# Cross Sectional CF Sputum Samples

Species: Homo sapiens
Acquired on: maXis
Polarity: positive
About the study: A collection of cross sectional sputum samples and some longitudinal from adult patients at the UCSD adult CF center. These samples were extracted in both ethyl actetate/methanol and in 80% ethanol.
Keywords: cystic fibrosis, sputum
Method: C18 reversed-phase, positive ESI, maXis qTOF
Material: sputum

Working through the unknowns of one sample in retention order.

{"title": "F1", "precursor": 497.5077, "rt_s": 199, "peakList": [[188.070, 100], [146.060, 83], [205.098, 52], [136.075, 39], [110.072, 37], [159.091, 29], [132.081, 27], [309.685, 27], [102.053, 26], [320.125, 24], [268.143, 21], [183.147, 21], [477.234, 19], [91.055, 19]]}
By mass alone: 159.091 C10H11N2+, 132.081 C9H10N+, 91.055 C7H7+. Often a marker: 159.091 (tryptophan immonium), 91.055 (benzyl or tropylium); isomers are possible. Formula: undetermined. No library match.

{"title": "F2", "precursor": 369.3832, "rt_s": 453, "peakList": [[324.325, 100, "C21H42NO+ (loss of C2H7N)"], [325.324, 14], [104.058, 12], [132.086, 11], [369.380, 11, "C23H49N2O+ (precursor)"], [123.124, 10], [163.144, 9], [142.945, 9], [158.095, 9], [91.053, 9, "C7H7+"], [193.202, 8], [303.008, 8], [324.368, 8], [327.333, 8]]}
Ion C23H49N2O+, likely [M+H]+ of C23H48N2O; structure open. (p = 0.87).
Ranked candidates for C23H48N2O [M+H]+: Stearamidopropyl dimethylamine, CCCCCCCCCCCCCCCCCC(=O)NCCCN(C)C 0.46 | N-[3-(dimethylamino)propyl]-16-methylheptadecanamide, CC(C)CCCCCCCCCCCCCCC(=O)NCCCN(C)C 0.15 | N-[1-(dimethylamino)propan-2-yl]octadecanamide, CCCCCCCCCCCCCCCCCC(=O)NC(C)CN(C)C 0.07 | other 0.32

{"title": "F3", "precursor": 718.5750, "rt_s": 474, "peakList": [[184.074, 100], [337.101, 27], [186.083, 12], [151.008, 9], [121.030, 8], [283.264, 7, "C18H35O2+"], [466.524, 7], [140.062, 7], [229.152, 7], [339.339, 7], [495.249, 7], [162.969, 7], [425.272, 7], [579.299, 7]]}
Likely the lipid PC O-32:1 (C40H80NO7P, [M+H]+). (p = 0.74)

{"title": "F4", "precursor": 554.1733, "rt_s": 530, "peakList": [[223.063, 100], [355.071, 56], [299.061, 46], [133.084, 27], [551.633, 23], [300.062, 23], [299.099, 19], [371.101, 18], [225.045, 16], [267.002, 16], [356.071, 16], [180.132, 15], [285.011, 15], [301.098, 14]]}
[M+H-H2O]+ of C26H29F4N3O5S; a weak lead is UNII-UR3U6PEG4B, COc1ccc(CCN2CCC(c3nc(COCC(F)(F)F)c(-c4ccc(F)cc4)o3)CC2)cc1S(N)(=O)=O or something close to it. (p = 0.57).
Ranked candidates for C26H29F4N3O5S [M+H-H2O]+: UNII-UR3U6PEG4B, COc1ccc(CCN2CCC(c3nc(COCC(F)(F)F)c(-c4ccc(F)cc4)o3)CC2)cc1S(N)(=O)=O 0.30 | other 0.70
